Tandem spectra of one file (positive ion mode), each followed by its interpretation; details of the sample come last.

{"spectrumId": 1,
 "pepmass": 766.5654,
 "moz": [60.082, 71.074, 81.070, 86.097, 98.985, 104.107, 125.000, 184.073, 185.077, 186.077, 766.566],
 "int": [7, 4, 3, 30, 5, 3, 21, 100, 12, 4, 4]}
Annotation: Likely the lipid PC O-36:6 (C44H78NO7P, [M+H]+). What was isolated is the M+2 isotope of that ion. Estimated probability 0.73. RT = 5.7 min Energy setting: 40.

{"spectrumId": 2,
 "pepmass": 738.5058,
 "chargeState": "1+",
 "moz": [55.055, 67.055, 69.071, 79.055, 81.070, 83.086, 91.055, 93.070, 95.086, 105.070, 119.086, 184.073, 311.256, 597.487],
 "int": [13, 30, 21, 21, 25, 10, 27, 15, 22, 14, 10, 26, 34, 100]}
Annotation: Fragments: 184.073 C5H15NO4P+, 95.086 C7H11+, 91.055 C7H7+, 81.070 C6H9+, 79.055 C6H7+, 67.055 C5H7+. The ion is C41H73NO8P+. Class: Glycerophospholipids. Estimated probability 1.00. RT = 5.7 min Energy setting: 40.

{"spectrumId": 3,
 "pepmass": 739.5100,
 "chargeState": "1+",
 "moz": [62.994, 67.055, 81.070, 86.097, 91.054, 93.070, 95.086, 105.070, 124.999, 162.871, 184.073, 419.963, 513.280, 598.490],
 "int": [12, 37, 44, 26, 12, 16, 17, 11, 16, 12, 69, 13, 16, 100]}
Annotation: The ion is C41H73NO8P+. Class: Glycerophospholipids. What was isolated is the M+1 isotope of that ion. Estimated probability 0.91. RT = 5.3 min Energy setting: 40.

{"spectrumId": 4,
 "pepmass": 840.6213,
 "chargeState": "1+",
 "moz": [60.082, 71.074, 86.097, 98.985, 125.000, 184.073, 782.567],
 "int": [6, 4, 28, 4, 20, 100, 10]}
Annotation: Small ions: 86.097 C5H12N+, 60.082 C3H10N+. RT = 6.0 min Energy setting: 40.

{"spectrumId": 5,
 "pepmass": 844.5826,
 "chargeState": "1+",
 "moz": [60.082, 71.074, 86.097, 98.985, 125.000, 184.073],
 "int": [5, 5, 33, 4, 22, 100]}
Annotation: Fragments: 184.073 C5H15NO4P+, 86.097 C5H12N+. Best ion formula, uncertain: C49H83NO8P+. Class: Glycerophospholipids. Estimated probability 0.83. RT = 6.0 min Energy setting: 40.

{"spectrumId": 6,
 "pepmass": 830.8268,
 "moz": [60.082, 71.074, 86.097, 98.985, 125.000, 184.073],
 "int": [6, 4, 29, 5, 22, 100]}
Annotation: Small ions: 86.097 C5H12N+, 60.082 C3H10N+. The spectrum may be mixed. RT = 5.3 min Energy setting: 40.

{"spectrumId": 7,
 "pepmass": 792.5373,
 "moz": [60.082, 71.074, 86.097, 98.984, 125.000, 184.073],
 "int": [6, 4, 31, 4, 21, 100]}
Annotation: Small ions: 86.097 C5H12N+, 60.082 C3H10N+. The spectrum may be mixed. RT = 5.6 min Energy setting: 40.

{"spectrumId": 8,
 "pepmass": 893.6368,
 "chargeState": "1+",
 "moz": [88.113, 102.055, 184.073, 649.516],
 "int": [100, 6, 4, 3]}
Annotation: Small ions: 102.055 C4H8NO2+, 88.113 C5H14N+. RT = 6.2 min Energy setting: 40.

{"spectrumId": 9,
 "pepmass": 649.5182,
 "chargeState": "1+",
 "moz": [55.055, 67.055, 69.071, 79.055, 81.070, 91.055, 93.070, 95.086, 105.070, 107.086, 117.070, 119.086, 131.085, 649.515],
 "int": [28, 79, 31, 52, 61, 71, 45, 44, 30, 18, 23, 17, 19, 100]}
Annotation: Candidate ion formulas, none certain: C43H69O4+ 0.61. Top candidate: [M+H]+ of C43H68O4. If C43H69O4+: fragment formulas: 91.055 C7H7+, 81.070 C6H9+, 79.055 C6H7+, 67.055 C5H7+. RT = 5.7 min Energy setting: 40.

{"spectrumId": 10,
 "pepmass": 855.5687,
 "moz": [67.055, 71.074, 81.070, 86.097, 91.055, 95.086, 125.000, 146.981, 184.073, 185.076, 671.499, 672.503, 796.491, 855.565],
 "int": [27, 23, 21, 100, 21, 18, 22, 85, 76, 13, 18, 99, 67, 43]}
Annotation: Likely the lipid PC 40:7 (C48H82NO8P, [M+Na]+). What was isolated is the M+1 isotope of that ion. Estimated probability 0.85. RT = 5.8 min Energy setting: 40.

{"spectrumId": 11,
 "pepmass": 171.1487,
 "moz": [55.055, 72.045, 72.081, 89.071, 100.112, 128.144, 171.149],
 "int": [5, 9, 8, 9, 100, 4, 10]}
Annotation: Peaks explained: 100.112 C6H14N+, 72.045 C3H6NO+. C9H19N2O+; most likely C9H18N2O as [M+H]+. No structure assigned. Estimated probability 0.87. The spectrum may be mixed. RT = 5.3 min Energy setting: 40.
Possible structures for C9H18N2O [M+H]+ (probability): 2-amino-N-cyclohexylpropanamide, CC(N)C(=O)NC1CCCCC1 0.21; other 0.79

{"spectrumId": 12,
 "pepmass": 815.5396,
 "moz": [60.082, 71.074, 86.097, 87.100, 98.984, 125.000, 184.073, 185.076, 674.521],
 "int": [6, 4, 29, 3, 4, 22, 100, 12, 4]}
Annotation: Small ions: 86.097 C5H12N+, 60.082 C3H10N+. The spectrum may be mixed. RT = 6.0 min Energy setting: 40.

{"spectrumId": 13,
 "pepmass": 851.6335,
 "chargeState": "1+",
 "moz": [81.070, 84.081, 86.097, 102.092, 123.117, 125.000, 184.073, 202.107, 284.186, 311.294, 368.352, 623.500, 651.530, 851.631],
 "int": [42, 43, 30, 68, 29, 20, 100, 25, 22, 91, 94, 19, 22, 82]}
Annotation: Small ions: 86.097 C5H12N+, 84.081 C5H10N+, 81.070 C6H9+. Often a marker: 84.081 (lysine or pipecolate immonium); isomers are possible. RT = 6.0 min Energy setting: 40.

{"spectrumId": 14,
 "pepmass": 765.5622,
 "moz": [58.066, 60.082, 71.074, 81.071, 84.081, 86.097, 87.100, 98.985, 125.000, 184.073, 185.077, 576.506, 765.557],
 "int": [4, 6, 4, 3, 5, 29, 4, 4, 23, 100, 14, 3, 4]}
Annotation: Likely the lipid PC O-36:6 (C44H78NO7P, [M+H]+). What was isolated is the M+1 isotope of that ion. Estimated probability 0.82. RT = 5.7 min Energy setting: 40.

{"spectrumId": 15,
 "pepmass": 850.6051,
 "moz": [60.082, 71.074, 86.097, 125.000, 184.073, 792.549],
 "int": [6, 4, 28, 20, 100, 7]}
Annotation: Small ions: 86.097 C5H12N+, 60.082 C3H10N+. RT = 5.6 min Energy setting: 40.

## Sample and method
Source: Mus musculus
MS platform: Thermo Q Exactive Plus Orbitrap
Material: heart
Method: positive ion mode, reversed phase C18
Treatment: sham surgery (control)
Genotype: Fgf21 floxed control (wild type)
Time: 3 days post-surgery
This injection: timepoint: 3 Days
Study: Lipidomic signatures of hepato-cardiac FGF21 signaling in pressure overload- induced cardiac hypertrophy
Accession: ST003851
